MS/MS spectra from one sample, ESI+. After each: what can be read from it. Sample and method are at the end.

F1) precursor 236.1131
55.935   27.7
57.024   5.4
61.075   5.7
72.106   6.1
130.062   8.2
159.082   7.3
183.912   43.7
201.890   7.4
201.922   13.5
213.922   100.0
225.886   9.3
Reads as inorganic or metal-containing ion. (p = 0.80). Observed at 177 s.

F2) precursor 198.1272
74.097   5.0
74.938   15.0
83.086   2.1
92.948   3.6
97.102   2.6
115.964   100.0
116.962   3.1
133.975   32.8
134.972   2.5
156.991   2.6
Composition C14H16N+; not identified further. Much of the strong signal is not assigned to this ion. Observed at 470 s.

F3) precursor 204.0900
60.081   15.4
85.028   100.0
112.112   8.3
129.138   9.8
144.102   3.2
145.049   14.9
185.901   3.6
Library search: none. No formula scored well. By mass alone: 112.112 C7H14N+, 60.081 C3H10N+. Observed at 26 s.

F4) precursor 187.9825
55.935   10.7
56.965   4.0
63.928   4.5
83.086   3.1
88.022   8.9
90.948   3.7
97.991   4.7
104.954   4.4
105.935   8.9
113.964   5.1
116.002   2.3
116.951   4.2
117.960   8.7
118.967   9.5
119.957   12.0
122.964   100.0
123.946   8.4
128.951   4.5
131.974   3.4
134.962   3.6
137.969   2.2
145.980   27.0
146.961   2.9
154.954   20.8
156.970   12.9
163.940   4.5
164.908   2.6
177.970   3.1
Reads as inorganic or metal-containing ion. (p = 0.80). Observed at 712 s.

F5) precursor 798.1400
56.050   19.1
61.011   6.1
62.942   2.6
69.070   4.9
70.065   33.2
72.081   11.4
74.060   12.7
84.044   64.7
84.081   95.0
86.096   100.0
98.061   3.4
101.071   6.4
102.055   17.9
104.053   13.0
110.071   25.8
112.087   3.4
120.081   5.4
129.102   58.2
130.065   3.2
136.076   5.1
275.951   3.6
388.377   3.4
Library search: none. No formula scored well. By mass alone: 136.076 C8H10NO+, 129.102 C6H13N2O+, 120.081 C8H10N+, 110.071 C5H8N3+, 102.055 C4H8NO2+, 101.071 C4H9N2O+, 86.096 C5H12N+, 84.081 C5H10N+, 84.044 C4H6NO+, 74.060 C3H8NO+, 72.081 C4H10N+, 70.065 C4H8N+, 56.050 C3H6N+. Observed at 267 s.

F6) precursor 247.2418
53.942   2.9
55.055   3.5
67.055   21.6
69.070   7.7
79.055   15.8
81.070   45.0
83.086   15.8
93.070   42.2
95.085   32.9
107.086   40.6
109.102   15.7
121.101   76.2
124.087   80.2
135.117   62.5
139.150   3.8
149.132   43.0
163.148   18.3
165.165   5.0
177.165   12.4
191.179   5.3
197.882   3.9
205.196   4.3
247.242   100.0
Composition C18H31+; not identified further. (p = 1.00). Observed at 553 s.
Peak formulas, by exact mass: m/z 55.055 C4H7+ loss of C14H24 | m/z 67.055 C5H7+ loss of C13H24 | m/z 69.070 C5H9+ loss of C13H22 | m/z 79.055 C6H7+ loss of C12H24 | m/z 81.070 C6H9+ loss of C12H22 | m/z 83.086 C6H11+ loss of C12H20 | m/z 93.070 C7H9+ loss of C11H22 | m/z 95.085 C7H11+ loss of C11H20 | m/z 107.086 C8H11+ loss of C10H20 | m/z 109.102 C8H13+ loss of C10H18 | m/z 121.101 C9H13+ loss of C9H18 | m/z 135.117 C10H15+ loss of C8H16 | m/z 149.132 C11H17+ loss of C7H14 | m/z 163.148 C12H19+ loss of C6H12 | m/z 165.165 C12H21+ loss of C6H10 | m/z 177.165 C13H21+ loss of C5H10 | m/z 191.179 C14H23+ loss of C4H8 | m/z 205.196 C15H25+ loss of C3H6 | m/z 247.242 C18H31+ precursor

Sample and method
Source: Mus musculus
Acquired on: Q Exactive
Study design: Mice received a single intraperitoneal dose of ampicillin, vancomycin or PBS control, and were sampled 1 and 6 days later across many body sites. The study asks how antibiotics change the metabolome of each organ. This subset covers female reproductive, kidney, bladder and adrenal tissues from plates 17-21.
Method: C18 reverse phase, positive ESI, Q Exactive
Extract: methanol-water (1:1)
Material: uterine cervix
Sex: female
Title: ABX 3D Mouse Plates 17-21
